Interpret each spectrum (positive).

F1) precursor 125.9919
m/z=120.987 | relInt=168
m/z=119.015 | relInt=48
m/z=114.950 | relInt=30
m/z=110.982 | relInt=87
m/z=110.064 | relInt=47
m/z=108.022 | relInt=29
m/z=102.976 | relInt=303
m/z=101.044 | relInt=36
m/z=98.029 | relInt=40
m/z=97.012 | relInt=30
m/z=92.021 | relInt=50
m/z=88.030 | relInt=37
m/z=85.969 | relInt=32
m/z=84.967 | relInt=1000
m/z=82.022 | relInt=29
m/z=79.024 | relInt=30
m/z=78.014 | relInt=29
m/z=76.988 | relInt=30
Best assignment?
Likely inorganic or metal-containing ion. Estimated probability 0.80. Retention 0.6 min.

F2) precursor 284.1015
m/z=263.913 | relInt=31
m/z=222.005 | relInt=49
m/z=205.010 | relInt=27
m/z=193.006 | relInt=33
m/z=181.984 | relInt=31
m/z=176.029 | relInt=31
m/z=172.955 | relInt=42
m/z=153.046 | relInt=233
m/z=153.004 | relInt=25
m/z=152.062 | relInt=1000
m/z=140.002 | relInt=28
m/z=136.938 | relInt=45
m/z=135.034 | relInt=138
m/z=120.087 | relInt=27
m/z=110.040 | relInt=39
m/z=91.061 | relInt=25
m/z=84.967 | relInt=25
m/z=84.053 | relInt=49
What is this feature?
The ion is C10H14N5O5+. This scan alone may not settle the call. Some main peaks are unassigned, so the spectrum may be mixed. Retention 0.6 min.

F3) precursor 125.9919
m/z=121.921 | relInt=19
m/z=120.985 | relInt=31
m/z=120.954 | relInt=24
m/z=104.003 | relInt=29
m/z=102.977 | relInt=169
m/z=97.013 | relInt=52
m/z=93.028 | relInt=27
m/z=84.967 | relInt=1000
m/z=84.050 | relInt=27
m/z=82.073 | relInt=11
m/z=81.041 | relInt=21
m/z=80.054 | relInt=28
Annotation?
Likely inorganic or metal-containing ion. Estimated probability 0.80. Retention 0.7 min.

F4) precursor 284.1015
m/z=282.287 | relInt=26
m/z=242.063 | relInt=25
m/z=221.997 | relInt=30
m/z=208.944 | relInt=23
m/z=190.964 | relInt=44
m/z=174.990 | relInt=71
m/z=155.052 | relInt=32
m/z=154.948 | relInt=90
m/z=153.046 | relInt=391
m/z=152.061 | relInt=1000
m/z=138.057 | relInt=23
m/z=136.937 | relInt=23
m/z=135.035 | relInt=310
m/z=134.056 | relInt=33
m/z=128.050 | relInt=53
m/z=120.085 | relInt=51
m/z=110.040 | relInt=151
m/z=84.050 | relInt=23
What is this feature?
The ion is C10H14N5O5+. This scan alone may not settle the call. Some main peaks are unassigned, so the spectrum may be mixed. Retention 0.7 min.

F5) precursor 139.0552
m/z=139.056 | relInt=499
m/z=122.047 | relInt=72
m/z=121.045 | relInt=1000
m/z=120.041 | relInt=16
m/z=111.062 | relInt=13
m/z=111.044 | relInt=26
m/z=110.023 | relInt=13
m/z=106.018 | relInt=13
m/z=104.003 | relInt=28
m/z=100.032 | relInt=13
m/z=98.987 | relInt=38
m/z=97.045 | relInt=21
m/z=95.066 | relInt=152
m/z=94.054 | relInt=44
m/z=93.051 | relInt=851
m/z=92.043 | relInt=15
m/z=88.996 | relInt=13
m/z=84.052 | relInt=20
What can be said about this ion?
Neutral losses: H2O to 121.045, CO2 to 95.066, CH2O2 to 93.051. Formula: undetermined. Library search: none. Retention 0.7 min.

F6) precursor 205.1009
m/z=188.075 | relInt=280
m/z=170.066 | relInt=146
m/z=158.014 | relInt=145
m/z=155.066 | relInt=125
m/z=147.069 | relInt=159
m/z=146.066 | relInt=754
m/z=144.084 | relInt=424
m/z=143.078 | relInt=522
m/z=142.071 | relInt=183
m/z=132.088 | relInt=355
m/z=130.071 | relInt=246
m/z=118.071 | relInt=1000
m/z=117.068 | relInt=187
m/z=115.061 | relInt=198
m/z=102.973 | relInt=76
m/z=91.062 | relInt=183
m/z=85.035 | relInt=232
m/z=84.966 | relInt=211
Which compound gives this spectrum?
Neutral losses: NH3 to 188.075, H2O + NH3 to 170.066, C2H5NO2 to 130.071. Formula: undetermined. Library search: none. Retention 0.7 min.

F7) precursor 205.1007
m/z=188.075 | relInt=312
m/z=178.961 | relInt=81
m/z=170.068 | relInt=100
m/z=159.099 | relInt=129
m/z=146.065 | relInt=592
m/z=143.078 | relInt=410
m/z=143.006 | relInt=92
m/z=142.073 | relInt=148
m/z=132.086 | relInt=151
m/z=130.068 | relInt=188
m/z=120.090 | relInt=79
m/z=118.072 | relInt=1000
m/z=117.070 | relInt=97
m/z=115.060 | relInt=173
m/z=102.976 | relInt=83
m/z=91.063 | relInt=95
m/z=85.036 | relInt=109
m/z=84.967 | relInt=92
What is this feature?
Neutral losses: NH3 to 188.075, C2H5NO2 to 130.068. Formula: undetermined. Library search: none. Retention 0.7 min.

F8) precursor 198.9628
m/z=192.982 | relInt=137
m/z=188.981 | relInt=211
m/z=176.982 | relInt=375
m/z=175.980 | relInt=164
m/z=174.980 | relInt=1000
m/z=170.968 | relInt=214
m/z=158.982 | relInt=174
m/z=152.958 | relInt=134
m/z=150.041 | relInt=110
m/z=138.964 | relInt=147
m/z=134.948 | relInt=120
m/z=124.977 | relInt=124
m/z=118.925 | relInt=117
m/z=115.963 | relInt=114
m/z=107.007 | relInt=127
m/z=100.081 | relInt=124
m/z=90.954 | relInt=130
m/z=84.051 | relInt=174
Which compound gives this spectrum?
Neutral losses: CO to 170.968, CH2O2 to 152.958, CH2O2 + H2O to 134.948. Formula: undetermined. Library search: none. Retention 0.7 min.

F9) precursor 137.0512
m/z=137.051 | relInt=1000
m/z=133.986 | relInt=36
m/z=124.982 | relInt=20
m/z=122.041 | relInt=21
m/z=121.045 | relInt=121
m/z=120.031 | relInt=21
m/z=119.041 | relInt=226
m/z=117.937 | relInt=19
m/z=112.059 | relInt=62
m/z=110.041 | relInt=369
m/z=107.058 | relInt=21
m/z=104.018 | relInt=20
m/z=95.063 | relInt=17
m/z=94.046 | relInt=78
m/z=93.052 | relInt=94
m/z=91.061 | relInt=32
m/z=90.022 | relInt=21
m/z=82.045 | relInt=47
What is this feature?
Neutral losses: H2O to 119.041, HCN to 110.041, HNCO to 94.046. Formula: undetermined. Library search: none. Retention 0.8 min.

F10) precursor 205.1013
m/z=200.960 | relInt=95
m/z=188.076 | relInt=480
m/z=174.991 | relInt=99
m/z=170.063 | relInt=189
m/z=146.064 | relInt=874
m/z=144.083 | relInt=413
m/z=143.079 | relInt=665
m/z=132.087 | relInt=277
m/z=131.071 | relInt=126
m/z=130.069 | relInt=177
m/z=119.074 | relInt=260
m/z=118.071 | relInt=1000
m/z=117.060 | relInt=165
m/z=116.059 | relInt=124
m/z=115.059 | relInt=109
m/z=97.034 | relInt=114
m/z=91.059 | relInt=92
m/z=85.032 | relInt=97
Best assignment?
Neutral losses: NH3 to 188.076, C2H5NO2 to 130.069. Formula: undetermined. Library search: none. Retention 0.8 min.

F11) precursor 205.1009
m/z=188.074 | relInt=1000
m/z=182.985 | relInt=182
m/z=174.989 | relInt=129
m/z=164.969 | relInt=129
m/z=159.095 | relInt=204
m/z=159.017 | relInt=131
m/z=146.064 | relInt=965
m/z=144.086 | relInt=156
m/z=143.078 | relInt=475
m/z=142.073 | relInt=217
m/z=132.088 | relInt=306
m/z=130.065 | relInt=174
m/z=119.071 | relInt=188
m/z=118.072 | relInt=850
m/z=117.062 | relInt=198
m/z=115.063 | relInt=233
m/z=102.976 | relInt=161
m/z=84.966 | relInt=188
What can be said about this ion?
Neutral losses: CH2O2 to 159.095. Formula: undetermined. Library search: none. Retention 0.8 min.

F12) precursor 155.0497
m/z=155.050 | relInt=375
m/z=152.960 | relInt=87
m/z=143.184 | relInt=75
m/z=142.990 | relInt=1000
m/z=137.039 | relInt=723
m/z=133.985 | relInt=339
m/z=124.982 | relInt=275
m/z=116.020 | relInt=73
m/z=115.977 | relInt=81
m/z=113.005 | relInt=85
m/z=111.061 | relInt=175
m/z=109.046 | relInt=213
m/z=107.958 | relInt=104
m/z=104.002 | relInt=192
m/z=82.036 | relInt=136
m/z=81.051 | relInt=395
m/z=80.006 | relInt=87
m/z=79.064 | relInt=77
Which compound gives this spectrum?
Neutral losses: H2O to 137.039, CO2 to 111.061, CH2O2 to 109.046. Formula: undetermined. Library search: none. Retention 0.8 min.

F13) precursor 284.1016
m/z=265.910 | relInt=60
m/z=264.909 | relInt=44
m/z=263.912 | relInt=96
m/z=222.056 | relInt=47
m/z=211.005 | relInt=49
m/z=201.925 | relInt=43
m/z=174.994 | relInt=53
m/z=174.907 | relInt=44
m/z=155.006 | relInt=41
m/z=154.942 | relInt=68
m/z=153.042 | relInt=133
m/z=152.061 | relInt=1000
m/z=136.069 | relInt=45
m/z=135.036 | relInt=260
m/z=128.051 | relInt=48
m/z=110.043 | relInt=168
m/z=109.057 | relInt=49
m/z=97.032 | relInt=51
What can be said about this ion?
Tentative composition C10H14N5O5+. This scan alone may not settle the call. Some main peaks are unassigned, so the spectrum may be mixed. Retention 0.8 min.

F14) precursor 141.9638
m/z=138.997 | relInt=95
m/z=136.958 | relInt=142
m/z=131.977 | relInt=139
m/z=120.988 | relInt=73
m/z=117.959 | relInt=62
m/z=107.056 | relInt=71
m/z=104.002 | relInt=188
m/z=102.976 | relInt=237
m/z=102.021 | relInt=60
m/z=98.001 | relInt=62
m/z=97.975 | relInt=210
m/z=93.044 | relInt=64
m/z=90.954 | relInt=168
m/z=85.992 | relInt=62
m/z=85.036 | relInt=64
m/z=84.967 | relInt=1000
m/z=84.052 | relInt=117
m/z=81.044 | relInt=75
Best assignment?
Likely inorganic or metal-containing ion. This scan alone may not settle the call. Estimated probability 0.78. Retention 0.8 min.

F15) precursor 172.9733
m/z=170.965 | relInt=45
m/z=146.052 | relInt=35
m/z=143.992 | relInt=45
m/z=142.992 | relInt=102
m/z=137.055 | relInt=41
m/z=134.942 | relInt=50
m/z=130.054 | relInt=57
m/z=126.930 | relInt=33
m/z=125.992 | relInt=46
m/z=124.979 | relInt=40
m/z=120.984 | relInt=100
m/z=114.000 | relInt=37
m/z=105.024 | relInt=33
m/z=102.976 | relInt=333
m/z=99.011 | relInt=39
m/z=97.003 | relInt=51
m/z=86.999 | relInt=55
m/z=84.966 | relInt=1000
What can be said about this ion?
Likely inorganic or metal-containing ion. Estimated probability 0.80. Retention 0.8 min.

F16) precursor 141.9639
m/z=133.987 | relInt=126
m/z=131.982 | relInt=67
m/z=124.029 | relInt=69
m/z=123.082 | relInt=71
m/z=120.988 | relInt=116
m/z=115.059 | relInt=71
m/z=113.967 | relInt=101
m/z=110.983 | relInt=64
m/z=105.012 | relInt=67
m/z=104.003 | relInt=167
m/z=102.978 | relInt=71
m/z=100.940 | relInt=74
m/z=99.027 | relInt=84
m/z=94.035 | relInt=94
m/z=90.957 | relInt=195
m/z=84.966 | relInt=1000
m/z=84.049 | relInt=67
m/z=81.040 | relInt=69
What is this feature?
Likely inorganic or metal-containing ion. Estimated probability 0.80. Retention 0.8 min.

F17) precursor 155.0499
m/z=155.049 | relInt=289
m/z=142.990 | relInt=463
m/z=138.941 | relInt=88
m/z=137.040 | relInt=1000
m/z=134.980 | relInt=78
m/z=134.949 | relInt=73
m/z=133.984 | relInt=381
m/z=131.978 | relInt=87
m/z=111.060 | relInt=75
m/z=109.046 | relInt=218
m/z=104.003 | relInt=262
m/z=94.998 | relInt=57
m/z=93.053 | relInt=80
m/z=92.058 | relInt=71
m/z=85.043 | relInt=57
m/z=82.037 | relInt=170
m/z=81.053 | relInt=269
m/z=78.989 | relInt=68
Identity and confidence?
Neutral losses: H2O to 137.040, CH2O2 to 109.046. Formula: undetermined. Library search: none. Retention 0.8 min.

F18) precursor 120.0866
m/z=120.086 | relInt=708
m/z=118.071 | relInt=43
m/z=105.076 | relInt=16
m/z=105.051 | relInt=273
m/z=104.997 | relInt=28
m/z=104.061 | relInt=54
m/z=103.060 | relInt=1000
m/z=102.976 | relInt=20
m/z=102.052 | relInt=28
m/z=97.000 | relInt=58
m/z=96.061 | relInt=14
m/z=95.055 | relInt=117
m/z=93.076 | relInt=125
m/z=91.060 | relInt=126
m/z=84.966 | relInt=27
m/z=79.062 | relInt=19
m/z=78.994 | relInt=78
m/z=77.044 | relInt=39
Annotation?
Neutral losses: NH3 to 103.060, HCN to 93.076. Formula: undetermined. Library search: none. Retention 0.8 min.

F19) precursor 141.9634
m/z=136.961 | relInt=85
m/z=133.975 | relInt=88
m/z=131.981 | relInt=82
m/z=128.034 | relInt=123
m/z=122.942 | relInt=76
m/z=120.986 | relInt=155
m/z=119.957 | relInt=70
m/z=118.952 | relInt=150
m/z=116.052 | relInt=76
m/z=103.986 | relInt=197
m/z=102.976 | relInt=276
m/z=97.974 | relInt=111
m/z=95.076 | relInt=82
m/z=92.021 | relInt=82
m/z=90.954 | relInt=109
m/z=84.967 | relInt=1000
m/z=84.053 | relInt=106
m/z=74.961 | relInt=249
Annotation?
Likely inorganic or metal-containing ion. This scan alone may not settle the call. Estimated probability 0.78. Retention 0.8 min.

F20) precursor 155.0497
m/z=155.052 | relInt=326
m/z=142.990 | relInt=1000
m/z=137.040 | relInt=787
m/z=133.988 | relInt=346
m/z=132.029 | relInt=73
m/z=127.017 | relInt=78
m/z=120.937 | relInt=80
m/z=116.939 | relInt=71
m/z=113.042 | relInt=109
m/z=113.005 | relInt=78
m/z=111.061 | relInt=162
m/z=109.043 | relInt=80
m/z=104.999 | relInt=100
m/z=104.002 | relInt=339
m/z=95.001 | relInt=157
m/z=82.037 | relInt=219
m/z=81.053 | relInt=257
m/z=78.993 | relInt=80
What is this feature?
Neutral losses: H2O to 137.040, CO2 to 111.061. Formula: undetermined. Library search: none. Retention 0.8 min.

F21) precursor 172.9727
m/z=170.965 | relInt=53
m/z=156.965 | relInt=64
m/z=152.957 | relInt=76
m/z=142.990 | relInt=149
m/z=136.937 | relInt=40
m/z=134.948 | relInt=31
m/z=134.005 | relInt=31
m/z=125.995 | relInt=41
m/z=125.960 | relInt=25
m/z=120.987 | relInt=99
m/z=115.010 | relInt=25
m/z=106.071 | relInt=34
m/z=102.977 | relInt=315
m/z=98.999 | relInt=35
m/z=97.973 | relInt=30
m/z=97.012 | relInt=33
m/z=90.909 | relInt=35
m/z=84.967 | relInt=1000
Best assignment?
Likely inorganic or metal-containing ion. Estimated probability 0.80. Retention 0.9 min.

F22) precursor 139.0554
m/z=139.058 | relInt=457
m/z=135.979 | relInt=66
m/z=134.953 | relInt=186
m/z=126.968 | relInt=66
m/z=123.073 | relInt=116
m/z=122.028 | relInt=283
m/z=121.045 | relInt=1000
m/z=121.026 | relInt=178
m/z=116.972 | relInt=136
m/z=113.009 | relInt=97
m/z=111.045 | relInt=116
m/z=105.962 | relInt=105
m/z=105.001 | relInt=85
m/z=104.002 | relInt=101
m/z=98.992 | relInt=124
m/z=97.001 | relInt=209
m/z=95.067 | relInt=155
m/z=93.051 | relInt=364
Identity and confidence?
Neutral losses: NH3 to 122.028, H2O to 121.045, CO2 to 95.067, CH2O2 to 93.051. Formula: undetermined. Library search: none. Retention 0.9 min.

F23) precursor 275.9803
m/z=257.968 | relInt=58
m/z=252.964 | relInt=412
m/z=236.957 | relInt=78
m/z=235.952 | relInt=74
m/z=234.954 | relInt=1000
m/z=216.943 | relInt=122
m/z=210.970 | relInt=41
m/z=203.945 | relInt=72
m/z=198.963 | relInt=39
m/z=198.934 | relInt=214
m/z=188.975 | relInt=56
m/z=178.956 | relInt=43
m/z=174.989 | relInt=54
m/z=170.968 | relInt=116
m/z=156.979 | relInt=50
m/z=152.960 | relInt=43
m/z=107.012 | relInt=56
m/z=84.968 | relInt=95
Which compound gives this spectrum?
Likely inorganic or metal-containing ion. Estimated probability 0.80. Retention 0.9 min.

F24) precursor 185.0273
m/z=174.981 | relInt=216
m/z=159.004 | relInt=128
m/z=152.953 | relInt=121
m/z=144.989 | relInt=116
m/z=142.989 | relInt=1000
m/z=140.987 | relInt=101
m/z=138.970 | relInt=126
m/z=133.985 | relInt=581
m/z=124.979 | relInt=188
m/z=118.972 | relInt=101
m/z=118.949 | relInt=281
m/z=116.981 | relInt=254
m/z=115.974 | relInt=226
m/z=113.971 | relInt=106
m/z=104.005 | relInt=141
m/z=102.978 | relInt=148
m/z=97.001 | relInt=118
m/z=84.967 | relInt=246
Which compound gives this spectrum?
Likely inorganic or metal-containing ion. This scan alone may not settle the call. Estimated probability 0.78. Retention 0.9 min.

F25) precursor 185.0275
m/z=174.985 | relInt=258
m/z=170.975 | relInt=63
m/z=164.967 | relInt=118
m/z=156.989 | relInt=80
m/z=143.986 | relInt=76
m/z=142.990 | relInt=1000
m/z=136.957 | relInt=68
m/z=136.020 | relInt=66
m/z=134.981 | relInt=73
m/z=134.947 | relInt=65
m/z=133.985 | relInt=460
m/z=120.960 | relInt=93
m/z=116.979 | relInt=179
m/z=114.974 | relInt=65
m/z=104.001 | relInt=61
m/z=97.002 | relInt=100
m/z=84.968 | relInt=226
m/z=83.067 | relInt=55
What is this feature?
Likely inorganic or metal-containing ion. Estimated probability 0.80. Retention 0.9 min.

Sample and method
Sample origin: Mus musculus
MS platform: impact
Preparation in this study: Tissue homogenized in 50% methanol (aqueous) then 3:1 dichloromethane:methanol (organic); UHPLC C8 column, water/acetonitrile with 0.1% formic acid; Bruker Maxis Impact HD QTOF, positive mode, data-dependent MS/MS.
Treatment: uninfected control
Time: 8 weeks post-infection
Material: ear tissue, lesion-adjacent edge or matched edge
Extract: aqueous (50% methanol)
Title: Leishmania major ear infection Apr 2017
